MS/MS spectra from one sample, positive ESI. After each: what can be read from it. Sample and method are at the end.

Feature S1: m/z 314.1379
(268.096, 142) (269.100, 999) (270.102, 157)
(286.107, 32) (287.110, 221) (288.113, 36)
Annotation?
Ion formula probably C18H20NO4+. Some main peaks are unassigned, so the spectrum may be mixed. RT 4.7 min.

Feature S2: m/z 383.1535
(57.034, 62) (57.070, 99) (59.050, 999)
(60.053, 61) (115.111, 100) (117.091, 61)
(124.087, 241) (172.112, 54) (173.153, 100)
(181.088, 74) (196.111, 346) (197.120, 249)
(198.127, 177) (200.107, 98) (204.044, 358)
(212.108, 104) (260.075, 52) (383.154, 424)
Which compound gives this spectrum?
Likely formula C20H22N4O2S ([M+H]+, ion C20H23N4O2S+). This scan alone may not settle the call. RT 4.8 min.
Peaks:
  57.034 = C3H5O+
  57.070 = C4H9+
  59.050 = C3H7O+
  115.111 = C7H15O+
  117.091 = C6H13O2+
  124.087 = C6H10N3+
  172.112 = C12H14N+
  197.120 = C14H15N+•
  198.127 = C14H16N+
  200.107 = C13H14NO+
  212.108 = C14H14NO+
  260.075 = C14H14NO2S+
  383.154 = precursor

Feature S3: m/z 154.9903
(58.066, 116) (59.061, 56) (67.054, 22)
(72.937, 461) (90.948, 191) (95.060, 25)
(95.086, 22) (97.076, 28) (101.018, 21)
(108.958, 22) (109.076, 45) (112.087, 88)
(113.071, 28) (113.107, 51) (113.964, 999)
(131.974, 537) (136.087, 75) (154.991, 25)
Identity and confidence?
Likely inorganic or metal-containing ion. RT 5.0 min.

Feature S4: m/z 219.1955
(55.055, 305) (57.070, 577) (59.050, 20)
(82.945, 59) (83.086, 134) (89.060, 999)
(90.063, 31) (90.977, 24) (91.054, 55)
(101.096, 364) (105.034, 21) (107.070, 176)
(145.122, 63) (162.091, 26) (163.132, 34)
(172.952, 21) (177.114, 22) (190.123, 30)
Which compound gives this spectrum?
[M+H]+ of C12H26O3; best candidate, uncertain: 1-[2-(2-butoxyethoxy)ethoxy]butane, CCCCOCCOCCOCCCC. Likely class: Organooxygen compounds. RT 5.0 min.
Peaks:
  55.055 = C4H7+
  57.070 = C4H9+
  83.086 = C6H11+
  101.096 = C6H13O+
  107.070 = C4H11O3+
  145.122 = C8H17O2+ (C4H10O lost)
Candidates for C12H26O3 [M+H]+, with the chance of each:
  1-[2-(2-butoxyethoxy)ethoxy]butane, CCCCOCCOCCOCCCC, p=0.70
  not listed, p=0.30

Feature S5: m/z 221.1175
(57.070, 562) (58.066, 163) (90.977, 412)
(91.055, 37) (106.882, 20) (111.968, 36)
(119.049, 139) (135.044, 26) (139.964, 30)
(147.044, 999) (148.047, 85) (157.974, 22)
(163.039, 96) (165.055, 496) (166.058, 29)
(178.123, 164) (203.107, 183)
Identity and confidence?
Likely formula C13H16O3 ([M+H]+, ion C13H17O3+). Likely class: Cinnamic acids and derivatives. RT 5.1 min.
Peaks:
  57.070 = C4H9+
  119.049 = C8H7O+
  147.044 = C9H7O2+ (C4H10O lost)
  163.039 = C9H7O3+ (C4H10 lost)
  165.055 = C9H9O3+ (C4H8 lost)
  203.107 = C13H15O2+ (H2O lost)
Candidates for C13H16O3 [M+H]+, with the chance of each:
  3-(4-butoxyphenyl)prop-2-enoic acid, CCCCOc1ccc(C=CC(=O)O)cc1, p=0.09
  3-[4-(2-methylpropoxy)phenyl]prop-2-enoic acid, CC(C)COc1ccc(C=CC(=O)O)cc1, p=0.07
  3-(3-tert-butyl-4-hydroxyphenyl)prop-2-enoic acid, CC(C)(C)c1cc(C=CC(=O)O)ccc1O, p=0.03
  not listed, p=0.81

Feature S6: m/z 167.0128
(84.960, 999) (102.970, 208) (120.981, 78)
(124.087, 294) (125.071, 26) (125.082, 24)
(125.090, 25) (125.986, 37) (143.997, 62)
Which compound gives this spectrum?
Likely calcium adduct ion: CaC5H7N2O2+. RT 4.8 min.

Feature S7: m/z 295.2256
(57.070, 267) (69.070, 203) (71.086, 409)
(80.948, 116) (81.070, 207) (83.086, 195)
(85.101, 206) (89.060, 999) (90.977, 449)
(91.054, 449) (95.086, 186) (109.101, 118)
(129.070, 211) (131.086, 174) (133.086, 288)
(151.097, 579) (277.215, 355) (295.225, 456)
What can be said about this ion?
Likely formula C18H30O3 ([M+H]+, ion C18H31O3+). RT 5.0 min.
Peaks:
  57.070 = C4H9+
  69.070 = C5H9+
  71.086 = C5H11+
  81.070 = C6H9+
  83.086 = C6H11+
  85.101 = C6H13+
  91.054 = C7H7+
  95.086 = C7H11+
  109.101 = C8H13+
  129.070 = C10H9+
  131.086 = C10H11+
  277.215 = C18H29O2+ (H2O lost)
  295.225 = precursor

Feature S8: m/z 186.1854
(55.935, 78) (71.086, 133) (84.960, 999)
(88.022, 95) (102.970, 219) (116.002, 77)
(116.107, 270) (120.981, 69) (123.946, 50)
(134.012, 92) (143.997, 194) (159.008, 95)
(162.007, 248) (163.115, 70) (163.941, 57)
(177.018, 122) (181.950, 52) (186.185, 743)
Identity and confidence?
Likely formula C11H23NO ([M+H]+, ion C11H24NO+). Some main peaks are unassigned, so the spectrum may be mixed. RT 4.8 min.

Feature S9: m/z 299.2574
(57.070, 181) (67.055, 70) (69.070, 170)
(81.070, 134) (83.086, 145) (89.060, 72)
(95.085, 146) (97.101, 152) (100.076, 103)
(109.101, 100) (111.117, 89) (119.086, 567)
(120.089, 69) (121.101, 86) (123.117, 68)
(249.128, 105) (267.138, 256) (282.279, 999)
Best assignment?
Ion formula C18H35O3+; adduct and structure open. This scan alone may not settle the call. RT 4.9 min.
Peaks:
  57.070 = C4H9+
  67.055 = C5H7+
  69.070 = C5H9+
  81.070 = C6H9+
  83.086 = C6H11+
  95.085 = C7H11+
  97.101 = C7H13+
  109.101 = C8H13+
  111.117 = C8H15+
  119.086 = C9H11+
  121.101 = C9H13+
  123.117 = C9H15+

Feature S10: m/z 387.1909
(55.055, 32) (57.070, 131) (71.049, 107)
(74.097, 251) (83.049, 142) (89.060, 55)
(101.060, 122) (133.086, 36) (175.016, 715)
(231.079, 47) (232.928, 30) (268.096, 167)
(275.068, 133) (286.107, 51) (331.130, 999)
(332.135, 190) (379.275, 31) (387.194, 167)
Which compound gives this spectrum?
Ion formula probably C19H32O6P+. RT 4.8 min.
Peaks:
  57.070 = C4H9+
  71.049 = C4H7O+
  83.049 = C5H7O+
  89.060 = C4H9O2+
  101.060 = C5H9O2+
  175.016 = C6H8O4P+
  231.079 = C10H16O4P+
  275.068 = C11H16O6P+
  331.130 = C15H24O6P+ (C4H8 lost)
  387.194 = precursor
Candidates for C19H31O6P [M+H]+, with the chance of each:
  CC(C)(C)c1ccc(OP2(=O)OCC(CO)(CO)CO2)c(C(C)(C)C)c1 (in silico), p=0.18
  not listed, p=0.82

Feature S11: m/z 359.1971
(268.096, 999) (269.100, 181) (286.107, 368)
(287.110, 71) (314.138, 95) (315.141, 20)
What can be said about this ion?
Ion formula probably C20H27N2O4+. Some main peaks are unassigned, so the spectrum may be mixed. RT 4.7 min.

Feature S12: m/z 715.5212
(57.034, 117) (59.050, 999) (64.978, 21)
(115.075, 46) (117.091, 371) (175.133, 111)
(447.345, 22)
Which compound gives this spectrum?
Likely PPG (12), CC(O)COC(C)COC(C)COC(C)COC(C)COC(C)COC(C)COC(C)COC(C)COC(C)COC(C)COC(C)CO (C36H74O13, [M+H]+). Likely class: Organooxygen compounds. RT 5.0 min.
Peaks:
  57.034 = C3H5O+
  59.050 = C3H7O+
  115.075 = C6H11O2+
  117.091 = C6H13O2+
  175.133 = C9H19O3+
Candidates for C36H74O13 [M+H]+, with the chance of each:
  PPG (12), CC(O)COC(C)COC(C)COC(C)COC(C)COC(C)COC(C)COC(C)COC(C)COC(C)COC(C)COC(C)CO, p=0.88
  not listed, p=0.12

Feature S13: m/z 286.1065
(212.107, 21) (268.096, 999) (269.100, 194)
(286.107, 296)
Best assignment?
Likely Coumarin 343, O=C(O)c1cc2cc3c4c(c2oc1=O)CCCN4CCC3 (C16H15NO4, [M+H]+). Likely class: Coumarins and derivatives. RT 4.7 min.
Peaks:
  268.096 = C16H14NO3+ (H2O lost)
  286.107 = precursor
Candidates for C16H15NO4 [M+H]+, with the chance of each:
  Coumarin 343, O=C(O)c1cc2cc3c4c(c2oc1=O)CCCN4CCC3, p=0.82
  not listed, p=0.18

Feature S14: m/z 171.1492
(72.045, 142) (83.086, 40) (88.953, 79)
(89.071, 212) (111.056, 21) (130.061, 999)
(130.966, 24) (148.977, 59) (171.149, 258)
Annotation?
Likely formula C9H18N2O ([M+H]+, ion C9H19N2O+). Some main peaks are unassigned, so the spectrum may be mixed. RT 5.0 min.

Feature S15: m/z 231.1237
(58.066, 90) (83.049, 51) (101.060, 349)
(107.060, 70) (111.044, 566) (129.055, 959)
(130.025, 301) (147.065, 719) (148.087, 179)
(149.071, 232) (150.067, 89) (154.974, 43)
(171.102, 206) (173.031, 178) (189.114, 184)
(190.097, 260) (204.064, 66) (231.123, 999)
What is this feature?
Ion formula C12H15N4O+; adduct and structure open. This scan alone may not settle the call. RT 4.9 min.

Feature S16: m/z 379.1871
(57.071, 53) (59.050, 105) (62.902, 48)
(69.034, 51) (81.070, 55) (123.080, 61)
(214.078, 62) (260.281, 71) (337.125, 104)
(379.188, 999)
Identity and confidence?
Ion formula probably C22H28NaO4+. This scan alone may not settle the call. RT 5.0 min.
Peaks:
  57.071 = C4H9+
  59.050 = C3H7O+
  69.034 = C4H5O+
  81.070 = C6H9+
  123.080 = C8H11O+
  379.188 = precursor

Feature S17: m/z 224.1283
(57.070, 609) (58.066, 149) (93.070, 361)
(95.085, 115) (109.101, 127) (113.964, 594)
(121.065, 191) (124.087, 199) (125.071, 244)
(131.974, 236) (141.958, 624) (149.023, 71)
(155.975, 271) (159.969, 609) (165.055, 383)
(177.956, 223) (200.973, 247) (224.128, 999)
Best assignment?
Ion formula probably C12H18NO3+. This scan alone may not settle the call. RT 4.9 min.

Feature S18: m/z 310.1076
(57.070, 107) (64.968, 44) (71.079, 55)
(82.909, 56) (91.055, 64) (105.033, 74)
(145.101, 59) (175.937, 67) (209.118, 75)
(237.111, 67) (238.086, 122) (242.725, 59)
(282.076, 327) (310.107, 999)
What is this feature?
Ion formula probably C18H16NO4+. RT 4.9 min.
Peaks:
  57.070 = C4H9+
  91.055 = C7H7+
  105.033 = C7H5O+
  238.086 = C15H12NO2+ (C3H4O2 lost)
  282.076 = C16H12NO4+ (C2H4 lost)
  310.107 = precursor
Candidates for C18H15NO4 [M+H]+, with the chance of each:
  ethyl 4-(1,3-dioxo-4H-isoquinolin-2-yl)benzoate, CCOC(=O)c1ccc(N2C(=O)Cc3ccccc3C2=O)cc1, p=0.37
  not listed, p=0.63

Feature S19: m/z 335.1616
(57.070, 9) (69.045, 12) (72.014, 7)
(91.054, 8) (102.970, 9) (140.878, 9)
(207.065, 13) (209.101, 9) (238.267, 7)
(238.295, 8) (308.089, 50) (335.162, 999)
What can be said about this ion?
Ion formula probably C20H24NaO3+. Another ion of the same compound would help confirm this. RT 5.0 min.

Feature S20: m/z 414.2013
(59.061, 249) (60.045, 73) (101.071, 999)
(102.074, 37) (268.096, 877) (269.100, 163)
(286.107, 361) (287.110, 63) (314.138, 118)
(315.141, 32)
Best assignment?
By mass alone: 101.071 C4H9N2O+, 60.045 C2H6NO+, 59.061 C2H7N2+. Ranked ion formulas (unconfirmed): C22H28N3O5+ 0.24. RT 4.7 min.

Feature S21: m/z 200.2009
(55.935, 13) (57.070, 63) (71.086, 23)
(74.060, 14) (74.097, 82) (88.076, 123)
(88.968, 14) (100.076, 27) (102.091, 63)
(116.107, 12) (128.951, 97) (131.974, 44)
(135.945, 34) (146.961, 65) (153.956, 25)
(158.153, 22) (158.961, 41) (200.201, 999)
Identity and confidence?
Tentatively Dodecanamide, CCCCCCCCCCCC(N)=O or a related isomer (C12H25NO, [M+H]+). RT 5.1 min.
Peaks:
  57.070 = C4H9+
  71.086 = C5H11+
  74.060 = C3H8NO+
  74.097 = C4H12N+
  88.076 = C4H10NO+
  100.076 = C5H10NO+
  102.091 = C5H12NO+ (C7H14 lost)
  116.107 = C6H14NO+ (C6H12 lost)
  158.153 = C9H20NO+ (C3H6 lost)
  200.201 = precursor
Candidates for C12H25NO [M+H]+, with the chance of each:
  Dodecanamide, CCCCCCCCCCCC(N)=O, p=0.63
  not listed, p=0.37

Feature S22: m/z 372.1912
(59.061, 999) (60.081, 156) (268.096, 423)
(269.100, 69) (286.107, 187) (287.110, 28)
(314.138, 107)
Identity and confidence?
Ranked ion formulas (unconfirmed): C20H26N3O4+ 0.85. Top candidate: [M+H]+ of C20H25N3O4. Under C20H26N3O4+: fragment formulas: 314.138 C18H20NO4+, 286.107 C16H16NO4+, 268.096 C16H14NO3+, 60.081 C3H10N+, 59.061 C2H7N2+. RT 4.7 min.

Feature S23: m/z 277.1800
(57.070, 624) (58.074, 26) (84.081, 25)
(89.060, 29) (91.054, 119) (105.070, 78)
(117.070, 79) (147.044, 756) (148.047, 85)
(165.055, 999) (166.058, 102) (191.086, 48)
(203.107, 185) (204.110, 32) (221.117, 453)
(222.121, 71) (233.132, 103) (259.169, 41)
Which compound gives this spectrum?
Likely 3,5-Di-tert-butyl-4-hydroxycinnamic acid, (E)-, CC(C)(C)c1cc(C=CC(=O)O)cc(C(C)(C)C)c1O (C17H24O3, [M+H]+). Likely class: Cinnamic acids and derivatives. RT 5.0 min.
Peaks:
  57.070 = C4H9+ from *C(C)(C)C
  91.054 = C7H7+ benzyl/tropylium
  105.070 = C8H9+
  117.070 = C9H9+
  147.044 = C9H7O2+ coumaroyl acylium
  165.055 = C9H9O3+
  203.107 = C13H15O2+ (C4H10O lost)
  221.117 = C13H17O3+ from *c1cc(C=CC(=O)O)cc(C(C)(C)C)c1O
  259.169 = C17H23O2+ (H2O lost)
Candidates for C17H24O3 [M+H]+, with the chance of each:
  3,5-Di-tert-butyl-4-hydroxycinnamic acid, (E)-, CC(C)(C)c1cc(C=CC(=O)O)cc(C(C)(C)C)c1O, p=0.71
  6,8-ditert-butyl-2-hydroxy-2,3-dihydrochromen-4-one, CC(C)(C)c1cc2c(c(C(C)(C)C)c1)OC(O)CC2=O, p=0.04
  not listed, p=0.25

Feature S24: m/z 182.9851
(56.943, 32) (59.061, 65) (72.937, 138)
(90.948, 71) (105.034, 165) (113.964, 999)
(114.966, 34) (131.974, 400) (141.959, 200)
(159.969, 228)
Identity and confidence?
Likely inorganic or metal-containing ion. RT 4.8 min.

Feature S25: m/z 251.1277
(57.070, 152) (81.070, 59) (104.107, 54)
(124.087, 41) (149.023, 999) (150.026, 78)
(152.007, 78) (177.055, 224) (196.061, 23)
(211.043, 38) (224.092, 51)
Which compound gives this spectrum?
Likely formula C14H18O4 ([M+H]+, ion C14H19O4+). Likely class: Benzene and substituted derivatives. RT 5.1 min.
Peaks:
  57.070 = C4H9+
  81.070 = C6H9+
  149.023 = C8H5O3+
  177.055 = C10H9O3+ (C4H10O lost)
Candidates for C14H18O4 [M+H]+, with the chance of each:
  2-O-butyl 1-O-ethyl benzene-1,2-dicarboxylate, CCCCOC(=O)c1ccccc1C(=O)OCC, p=0.07
  1-O-ethyl 2-O-(2-methylpropyl) benzene-1,2-dicarboxylate, CCOC(=O)c1ccccc1C(=O)OCC(C)C, p=0.04
  not listed, p=0.89

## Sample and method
Organism or sample type: Mus musculus
Acquired on: Q Exactive
Study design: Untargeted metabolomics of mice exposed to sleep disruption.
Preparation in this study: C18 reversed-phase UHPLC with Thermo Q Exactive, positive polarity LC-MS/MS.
Run details: strain: C57BL/6N; run type: standard; method: C18 reversed-phase UHPLC, positive mode, Q Exactive; material: standard mix
Data set: ONR MouseStudy
